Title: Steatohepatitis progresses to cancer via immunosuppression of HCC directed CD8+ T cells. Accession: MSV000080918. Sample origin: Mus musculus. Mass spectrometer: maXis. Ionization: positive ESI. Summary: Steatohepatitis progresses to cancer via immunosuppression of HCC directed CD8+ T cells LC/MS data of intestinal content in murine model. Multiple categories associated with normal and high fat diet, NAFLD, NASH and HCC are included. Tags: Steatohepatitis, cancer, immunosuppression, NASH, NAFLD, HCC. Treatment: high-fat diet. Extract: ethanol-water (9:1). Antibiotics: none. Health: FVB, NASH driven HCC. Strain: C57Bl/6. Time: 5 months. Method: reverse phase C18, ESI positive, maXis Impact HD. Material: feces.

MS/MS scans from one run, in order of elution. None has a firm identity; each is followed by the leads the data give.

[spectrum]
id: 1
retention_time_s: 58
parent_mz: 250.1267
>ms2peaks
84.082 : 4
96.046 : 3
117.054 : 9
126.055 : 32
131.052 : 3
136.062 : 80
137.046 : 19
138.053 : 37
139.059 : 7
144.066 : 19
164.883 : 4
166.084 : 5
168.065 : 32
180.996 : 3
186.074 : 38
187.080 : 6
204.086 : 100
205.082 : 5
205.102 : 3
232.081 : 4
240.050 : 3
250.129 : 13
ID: [M+H]+ of C10H19NO6; best candidate, uncertain: CCOC1OC(CO)C(O)C(O)C1NC(C)=O. Likely class: Organooxygen compounds.
Peaks:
- 117.054: C5H9O3+
- 126.055: C6H8NO2+
- 138.053: C7H8NO2+
- 144.066: C6H10NO3+
- 168.065: C8H10NO3+
- 186.074: C8H12NO4+
- 204.086: C8H14NO5+
- 250.129: C10H20NO6+ precursor
Structure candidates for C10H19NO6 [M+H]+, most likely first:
- CCOC1OC(CO)C(O)C(O)C1NC(C)=O 0.64
- COC1OC(CO)C(O)C(OC)C1NC(C)=O 0.04
- none of these 0.32

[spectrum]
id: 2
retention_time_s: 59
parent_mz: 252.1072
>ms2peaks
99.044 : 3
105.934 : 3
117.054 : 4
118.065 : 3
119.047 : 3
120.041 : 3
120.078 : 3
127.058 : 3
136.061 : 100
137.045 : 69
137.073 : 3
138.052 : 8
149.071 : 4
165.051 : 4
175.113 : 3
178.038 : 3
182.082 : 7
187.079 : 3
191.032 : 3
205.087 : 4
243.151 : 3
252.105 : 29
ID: [M+H]+ of C10H13N5O3; best candidate, uncertain: Deoxyadenosine, Nc1ncnc2c1ncn2C1CC(O)C(CO)O1. Likely class: Purine nucleosides.
Peaks:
- 117.054: C5H9O3+
- 136.061: C5H6N5+
- 137.045: C5H5N4O+
Structure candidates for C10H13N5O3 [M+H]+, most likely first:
- Deoxyadenosine, Nc1ncnc2c1ncn2C1CC(O)C(CO)O1 0.66
- none of these 0.34

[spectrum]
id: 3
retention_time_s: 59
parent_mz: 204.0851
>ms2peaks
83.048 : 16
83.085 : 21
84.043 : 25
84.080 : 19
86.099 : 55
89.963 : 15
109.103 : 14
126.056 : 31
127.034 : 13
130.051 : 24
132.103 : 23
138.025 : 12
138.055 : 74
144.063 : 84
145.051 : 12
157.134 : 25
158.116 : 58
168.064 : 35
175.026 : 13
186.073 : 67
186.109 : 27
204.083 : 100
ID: Losses from the precursor: H2O to 186.073, 2 H2O to 168.064, C2H4O2 to 144.063. Low-mass fragments fit 84.080 C5H10N+. Possible markers: 84.080 (lysine or pipecolate immonium).

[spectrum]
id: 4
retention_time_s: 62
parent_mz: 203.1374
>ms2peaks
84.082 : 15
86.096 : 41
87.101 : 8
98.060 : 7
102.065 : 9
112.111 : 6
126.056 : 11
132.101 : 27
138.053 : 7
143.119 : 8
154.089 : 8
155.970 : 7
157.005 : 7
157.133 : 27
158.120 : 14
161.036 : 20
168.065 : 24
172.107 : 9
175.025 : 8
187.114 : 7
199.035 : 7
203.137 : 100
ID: Best ion formula, uncertain: C9H19N2O3+.

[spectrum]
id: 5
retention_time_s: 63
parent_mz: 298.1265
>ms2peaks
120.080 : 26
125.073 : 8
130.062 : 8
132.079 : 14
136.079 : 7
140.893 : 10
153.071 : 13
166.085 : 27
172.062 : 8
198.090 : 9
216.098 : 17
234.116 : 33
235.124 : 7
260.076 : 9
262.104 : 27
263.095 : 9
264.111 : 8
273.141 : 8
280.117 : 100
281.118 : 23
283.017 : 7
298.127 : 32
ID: C14H20NO6+; most likely C14H19NO6 as [M+H]+. No structure assigned.
Peaks:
- 120.080: C8H10N+
- 132.079: C9H10N+
- 166.085: C9H12NO2+
- 198.090: C13H12NO+
- 262.104: C14H16NO4+
- 280.117: C14H18NO5+
- 298.127: C14H20NO6+ precursor

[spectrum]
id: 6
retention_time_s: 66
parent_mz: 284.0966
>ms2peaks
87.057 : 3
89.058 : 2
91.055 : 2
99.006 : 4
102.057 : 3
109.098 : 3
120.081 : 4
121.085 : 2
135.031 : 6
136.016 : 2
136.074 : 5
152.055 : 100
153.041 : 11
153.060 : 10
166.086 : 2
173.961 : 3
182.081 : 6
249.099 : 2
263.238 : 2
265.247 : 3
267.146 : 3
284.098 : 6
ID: Tentatively Guanosine, Nc1nc2c(ncn2C2OC(CO)C(O)C2O)c(=O)[nH]1 or a related isomer (C10H13N5O5, [M+H]+). Likely class: Purine nucleosides.
Peaks:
- 120.081: C8H10N+
- 153.041: C5H5N4O2+

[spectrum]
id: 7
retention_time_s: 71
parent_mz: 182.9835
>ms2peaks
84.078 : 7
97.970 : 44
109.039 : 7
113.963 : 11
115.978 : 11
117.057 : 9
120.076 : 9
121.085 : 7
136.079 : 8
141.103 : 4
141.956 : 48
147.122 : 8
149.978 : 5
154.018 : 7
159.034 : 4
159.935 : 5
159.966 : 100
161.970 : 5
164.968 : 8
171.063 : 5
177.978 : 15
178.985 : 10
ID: Reads as inorganic or metal-containing ion.

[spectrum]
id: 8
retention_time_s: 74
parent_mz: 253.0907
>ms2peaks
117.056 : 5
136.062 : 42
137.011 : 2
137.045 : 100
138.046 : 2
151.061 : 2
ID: [M+H]+ of C10H12N4O4; best candidate, uncertain: Deoxyinosine, O=c1[nH]cnc2c1ncn2C1CC(O)C(CO)O1. Likely class: Purine nucleosides.
Peaks:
- 117.056: C5H9O3+
- 137.045: C5H5N4O+
Structure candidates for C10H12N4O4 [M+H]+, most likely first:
- Deoxyinosine, O=c1[nH]cnc2c1ncn2C1CC(O)C(CO)O1 0.60
- none of these 0.40

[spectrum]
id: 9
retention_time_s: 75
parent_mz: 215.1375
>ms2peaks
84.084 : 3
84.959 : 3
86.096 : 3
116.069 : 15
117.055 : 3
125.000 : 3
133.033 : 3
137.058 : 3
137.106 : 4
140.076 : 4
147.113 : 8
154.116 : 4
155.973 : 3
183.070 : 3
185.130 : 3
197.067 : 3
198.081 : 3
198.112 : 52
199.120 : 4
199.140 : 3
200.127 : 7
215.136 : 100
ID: C10H19N2O3+; most likely C10H18N2O3 as [M+H]+. No structure assigned.
Peaks:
- 86.096: C5H12N+
- 116.069: C5H10NO2+
- 117.055: C5H9O3+
- 137.058: C8H9O2+
- 137.106: C8H13N2+
- 147.113: C6H15N2O2+
- 198.112: C10H16NO3+
- 215.136: C10H19N2O3+ precursor

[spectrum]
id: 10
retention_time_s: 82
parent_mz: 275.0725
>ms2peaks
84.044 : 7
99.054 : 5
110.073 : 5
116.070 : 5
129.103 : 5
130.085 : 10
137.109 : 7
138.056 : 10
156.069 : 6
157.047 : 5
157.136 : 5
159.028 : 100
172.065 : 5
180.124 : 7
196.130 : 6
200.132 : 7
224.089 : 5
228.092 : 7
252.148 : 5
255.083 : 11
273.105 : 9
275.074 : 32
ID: [M+Na]+ of C10H12N4O4; best candidate, uncertain: Deoxyinosine, O=c1[nH]cnc2c1ncn2C1CC(O)C(CO)O1. Another ion of the same compound would help confirm this.
Peaks:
- 84.044: C4H6NO+
- 99.054: C4H7N2O+
- 116.070: C5H10NO2+
- 138.056: C7H8NO2+
- 275.074: C10H12N4NaO4+ precursor

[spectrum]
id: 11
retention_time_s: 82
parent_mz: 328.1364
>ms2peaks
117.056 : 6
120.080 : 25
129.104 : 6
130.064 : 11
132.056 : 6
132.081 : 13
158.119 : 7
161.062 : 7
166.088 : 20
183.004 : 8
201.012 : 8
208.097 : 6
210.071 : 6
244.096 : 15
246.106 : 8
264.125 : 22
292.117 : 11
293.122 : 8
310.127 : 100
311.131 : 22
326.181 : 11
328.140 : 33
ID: C15H22NO7+; most likely C15H21NO7 as [M+H]+. No structure assigned.
Peaks:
- 120.080: C8H10N+
- 130.064: C9H8N+
- 132.081: C9H10N+
- 208.097: C11H14NO3+
- 244.096: C14H14NO3+
- 292.117: C15H18NO5+
- 310.127: C15H20NO6+
- 328.140: C15H22NO7+ precursor

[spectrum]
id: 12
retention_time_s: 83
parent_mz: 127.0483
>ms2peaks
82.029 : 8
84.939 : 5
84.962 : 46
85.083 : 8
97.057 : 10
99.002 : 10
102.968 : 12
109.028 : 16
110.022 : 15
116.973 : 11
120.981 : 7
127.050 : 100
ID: Reads as inorganic or metal-containing ion. This scan alone may not settle the call.

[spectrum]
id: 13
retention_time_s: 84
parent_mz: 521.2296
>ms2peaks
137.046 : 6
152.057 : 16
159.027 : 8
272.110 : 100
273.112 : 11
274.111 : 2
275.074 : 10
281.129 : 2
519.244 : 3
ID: [2M+Na]+ of C10H19NO6; best candidate, uncertain: CCOC1OC(CO)C(O)C(O)C1NC(C)=O. Likely class: Organooxygen compounds. Another ion of the same compound would help confirm this.

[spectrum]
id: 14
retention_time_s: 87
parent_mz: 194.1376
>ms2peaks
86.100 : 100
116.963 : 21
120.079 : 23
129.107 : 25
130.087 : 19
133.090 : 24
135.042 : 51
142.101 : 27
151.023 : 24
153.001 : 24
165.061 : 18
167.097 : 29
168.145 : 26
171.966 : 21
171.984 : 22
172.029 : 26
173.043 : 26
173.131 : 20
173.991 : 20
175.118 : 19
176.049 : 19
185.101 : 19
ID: Unknown.

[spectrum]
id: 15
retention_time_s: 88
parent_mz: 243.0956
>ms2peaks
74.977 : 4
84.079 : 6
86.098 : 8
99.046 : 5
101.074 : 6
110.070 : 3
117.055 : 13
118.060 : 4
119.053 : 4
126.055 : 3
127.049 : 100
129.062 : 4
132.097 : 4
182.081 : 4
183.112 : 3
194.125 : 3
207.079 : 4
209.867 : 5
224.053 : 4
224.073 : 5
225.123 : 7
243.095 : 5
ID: C10H15N2O5+; most likely C10H14N2O5 as [M+H]+. No structure assigned.
Peaks:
- 84.079: C5H10N+
- 117.055: C5H9O3+
- 127.049: C5H7N2O2+
- 182.081: C9H12NO3+
- 243.095: C10H15N2O5+ precursor
Structure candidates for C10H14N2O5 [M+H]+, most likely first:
- Thymidine, Cc1cn(C2CC(O)C(CO)O2)c(=O)[nH]c1=O 0.25
- Cc1cn(C2OCC(O)C2CO)c(=O)nc1O 0.03
- none of these 0.72
